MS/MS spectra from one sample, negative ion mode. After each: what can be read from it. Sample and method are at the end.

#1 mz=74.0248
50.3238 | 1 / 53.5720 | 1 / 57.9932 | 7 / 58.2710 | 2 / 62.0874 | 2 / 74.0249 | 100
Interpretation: [M-H]- of C2H5NO2, probably Acetohydroxamic acid, CC(=O)NO. A better scan would help confirm this. RT = 12.2 min Energy setting: 40.
Candidates for C2H5NO2 [M-H]-, with the chance of each: Acetohydroxamic acid, CC(=O)NO 75%; other 25%
Fragment ions: 57.9932 = CNO2- loss of CH4; 74.0249 = C2H4NO2- (precursor)

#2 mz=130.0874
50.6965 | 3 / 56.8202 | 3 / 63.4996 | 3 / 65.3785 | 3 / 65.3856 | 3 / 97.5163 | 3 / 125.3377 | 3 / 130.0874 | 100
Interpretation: Composition C6H12NO2-; not identified further. A better scan would help confirm this. RT = 12.5 min Energy setting: 40.

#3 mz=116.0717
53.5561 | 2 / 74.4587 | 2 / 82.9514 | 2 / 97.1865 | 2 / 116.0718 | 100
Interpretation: Composition C5H10NO2-; not identified further. A better scan would help confirm this. RT = 12.3 min Energy setting: 40.

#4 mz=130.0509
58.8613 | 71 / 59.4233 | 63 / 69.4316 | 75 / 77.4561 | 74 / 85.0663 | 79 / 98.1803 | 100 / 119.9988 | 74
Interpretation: Composition C5H8NO3-; not identified further. A better scan would help confirm this. The spectrum may be mixed. RT = 12.6 min Energy setting: 40.

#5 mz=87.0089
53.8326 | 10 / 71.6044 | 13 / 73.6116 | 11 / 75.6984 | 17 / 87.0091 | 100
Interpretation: Tentative composition C3H3O3-. Possibly formed in the source. RT = 12.2 min Energy setting: 40.

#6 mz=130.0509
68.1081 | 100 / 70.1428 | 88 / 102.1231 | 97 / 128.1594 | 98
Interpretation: Tentative composition C5H8NO3-. A better scan would help confirm this. The spectrum may be mixed. RT = 12.3 min Energy setting: 40.

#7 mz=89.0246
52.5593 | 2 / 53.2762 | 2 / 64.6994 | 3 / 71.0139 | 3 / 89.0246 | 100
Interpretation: Composition C3H5O3-; not identified further. A better scan would help confirm this. RT = 12.1 min Energy setting: 40.

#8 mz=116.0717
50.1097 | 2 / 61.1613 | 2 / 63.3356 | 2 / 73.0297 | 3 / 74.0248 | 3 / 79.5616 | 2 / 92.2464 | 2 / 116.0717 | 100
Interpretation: Composition C5H10NO2-; not identified further. RT = 12.5 min Energy setting: 40.

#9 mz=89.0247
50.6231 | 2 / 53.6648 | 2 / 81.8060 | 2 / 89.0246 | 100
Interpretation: Composition C3H5O3-; not identified further. Possibly formed in the source. RT = 12.9 min Energy setting: 40.

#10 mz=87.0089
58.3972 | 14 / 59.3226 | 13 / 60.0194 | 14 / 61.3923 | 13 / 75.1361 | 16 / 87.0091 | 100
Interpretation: Reads as inorganic or metal-containing ion. A better scan would help confirm this. RT = 12.4 min Energy setting: 40.

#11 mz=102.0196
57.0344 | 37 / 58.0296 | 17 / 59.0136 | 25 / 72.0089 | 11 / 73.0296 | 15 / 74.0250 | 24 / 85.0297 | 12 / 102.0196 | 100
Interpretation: Composition C3H4NO3-; not identified further. RT = 12.9 min Energy setting: 40.
Fragment ions: 58.0296 = C2H4NO- loss of CO2; 59.0136 = C2H3O2- loss of HNCO; 72.0089 = C2H2NO2- loss of CH2O; 74.0250 = C2H4NO2- loss of CO; 102.0196 = C3H4NO3- (precursor)

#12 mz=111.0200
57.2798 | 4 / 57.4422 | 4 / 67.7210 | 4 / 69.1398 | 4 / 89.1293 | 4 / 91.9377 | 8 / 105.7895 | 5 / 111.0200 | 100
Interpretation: Composition C4H3N2O2-; not identified further. A better scan would help confirm this. RT = 12.8 min Energy setting: 40.

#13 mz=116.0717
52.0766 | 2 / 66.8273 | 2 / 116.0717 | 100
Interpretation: Composition C5H10NO2-; not identified further. A better scan would help confirm this. RT = 12.1 min Energy setting: 40.

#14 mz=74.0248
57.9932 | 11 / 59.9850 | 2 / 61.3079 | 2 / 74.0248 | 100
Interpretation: [M-H]- of C2H5NO2; a weak lead is Acetohydroxamic acid, CC(=O)NO or something close to it. RT = 12.4 min Energy setting: 40.
Candidates for C2H5NO2 [M-H]-, with the chance of each: Acetohydroxamic acid, CC(=O)NO 47%; other 53%
Fragment ions: 57.9932 = CNO2- loss of CH4; 74.0248 = C2H4NO2- (precursor)

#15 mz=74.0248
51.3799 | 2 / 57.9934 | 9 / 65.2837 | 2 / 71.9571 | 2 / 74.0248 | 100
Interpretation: Ion C2H4NO2-, likely [M-H]- of C2H5NO2; structure open. RT = 12.6 min Energy setting: 40.
Candidates for C2H5NO2 [M-H]-, with the chance of each: Acetohydroxamic acid, CC(=O)NO 21%; other 79%
Fragment ions: 57.9934 = CNO2- loss of CH4; 74.0248 = C2H4NO2- (precursor)

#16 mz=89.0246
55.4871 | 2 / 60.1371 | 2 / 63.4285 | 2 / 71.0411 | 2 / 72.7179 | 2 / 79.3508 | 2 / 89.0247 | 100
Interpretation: Composition C3H5O3-; not identified further. Possibly formed in the source. RT = 12.5 min Energy setting: 40.

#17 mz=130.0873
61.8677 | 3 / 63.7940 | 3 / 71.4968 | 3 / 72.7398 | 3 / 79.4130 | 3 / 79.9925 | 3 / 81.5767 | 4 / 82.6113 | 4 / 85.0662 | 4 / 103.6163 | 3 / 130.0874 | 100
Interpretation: Composition C6H12NO2-; not identified further. A better scan would help confirm this. RT = 12.9 min Energy setting: 40.

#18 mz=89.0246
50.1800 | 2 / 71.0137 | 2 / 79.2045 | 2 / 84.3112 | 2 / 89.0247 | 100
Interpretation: Composition C3H5O3-; not identified further. Possibly formed in the source. RT = 12.3 min Energy setting: 40.

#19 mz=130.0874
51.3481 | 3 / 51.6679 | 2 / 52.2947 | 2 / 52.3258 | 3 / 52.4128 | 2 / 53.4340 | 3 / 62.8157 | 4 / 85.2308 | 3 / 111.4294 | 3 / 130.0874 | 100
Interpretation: Composition C6H12NO2-; not identified further. A better scan would help confirm this. RT = 12.7 min Energy setting: 40.

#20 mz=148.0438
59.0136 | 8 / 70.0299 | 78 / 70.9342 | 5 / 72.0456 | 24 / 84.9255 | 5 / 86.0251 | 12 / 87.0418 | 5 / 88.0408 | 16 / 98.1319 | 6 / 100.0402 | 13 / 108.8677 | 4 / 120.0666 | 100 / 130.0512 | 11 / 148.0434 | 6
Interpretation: Composition C5H10NO2S-; not identified further. The spectrum may be mixed. RT = 12.4 min Energy setting: 40.
Fragment ions: 59.0136 = C2H3O2- loss of C3H7NS; 70.0299 = C3H4NO- loss of C2H6OS; 72.0456 = C3H6NO- loss of C2H4OS; 86.0251 = C3H4NO2- loss of C2H6S; 88.0408 = C3H6NO2- loss of C2H4S; 100.0402 = C4H6NO2- loss of CH4S; 148.0434 = C5H10NO2S- (precursor)

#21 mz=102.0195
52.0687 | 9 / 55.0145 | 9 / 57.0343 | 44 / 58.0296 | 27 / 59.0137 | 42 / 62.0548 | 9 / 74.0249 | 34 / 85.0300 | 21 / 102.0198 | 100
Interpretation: Composition C3H4NO3-; not identified further. RT = 12.5 min Energy setting: 40.
Fragment ions: 58.0296 = C2H4NO- loss of CO2; 59.0137 = C2H3O2- loss of HNCO; 74.0249 = C2H4NO2- loss of CO; 102.0198 = C3H4NO3- (precursor)

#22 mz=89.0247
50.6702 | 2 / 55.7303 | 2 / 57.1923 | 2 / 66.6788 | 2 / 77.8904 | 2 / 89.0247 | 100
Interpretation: Composition C3H5O3-; not identified further. Possibly formed in the source. RT = 12.7 min Energy setting: 40.

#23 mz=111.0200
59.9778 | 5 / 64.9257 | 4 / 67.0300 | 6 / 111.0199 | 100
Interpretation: Composition C4H3N2O2-; not identified further. RT = 12.4 min Energy setting: 40.

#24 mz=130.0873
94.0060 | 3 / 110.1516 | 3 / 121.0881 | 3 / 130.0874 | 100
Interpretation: Tentative composition C6H12NO2-. RT = 12.3 min Energy setting: 40.

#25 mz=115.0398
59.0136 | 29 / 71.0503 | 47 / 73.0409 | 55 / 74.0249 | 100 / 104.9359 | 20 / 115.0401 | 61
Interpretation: Composition C5H7O3-; not identified further. RT = 12.7 min Energy setting: 40.

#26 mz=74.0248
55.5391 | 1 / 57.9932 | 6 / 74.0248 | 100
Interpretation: Tentatively Acetohydroxamic acid, CC(=O)NO (C2H5NO2, [M-H]-). Likely class: Carboxylic acids and derivatives. A better scan would help confirm this. RT = 12.8 min Energy setting: 40.
Candidates for C2H5NO2 [M-H]-, with the chance of each: Acetohydroxamic acid, CC(=O)NO 57%; Glycine, NCC(=O)O 3%; other 40%
Fragment ions: 57.9932 = CNO2- loss of CH4; 74.0248 = C2H4NO2- (precursor)

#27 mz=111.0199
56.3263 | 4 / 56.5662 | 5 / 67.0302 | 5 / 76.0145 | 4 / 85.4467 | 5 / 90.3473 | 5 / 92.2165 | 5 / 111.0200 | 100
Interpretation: Composition C4H3N2O2-; not identified further. A better scan would help confirm this. RT = 12.2 min Energy setting: 40.

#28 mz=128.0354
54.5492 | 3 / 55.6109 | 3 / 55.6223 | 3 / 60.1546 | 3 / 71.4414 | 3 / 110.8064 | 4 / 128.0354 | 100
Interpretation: Tentative composition C5H6NO3-. A better scan would help confirm this. RT = 12.2 min Energy setting: 40.

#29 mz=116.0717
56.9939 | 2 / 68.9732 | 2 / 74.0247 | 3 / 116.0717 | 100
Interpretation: Tentative composition C5H10NO2-. RT = 12.7 min Energy setting: 40.

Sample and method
Sample origin: Mus musculus
Instrument: Thermo Q Exactive Orbitrap
Extract: 80% methanol
Material: T cells
Run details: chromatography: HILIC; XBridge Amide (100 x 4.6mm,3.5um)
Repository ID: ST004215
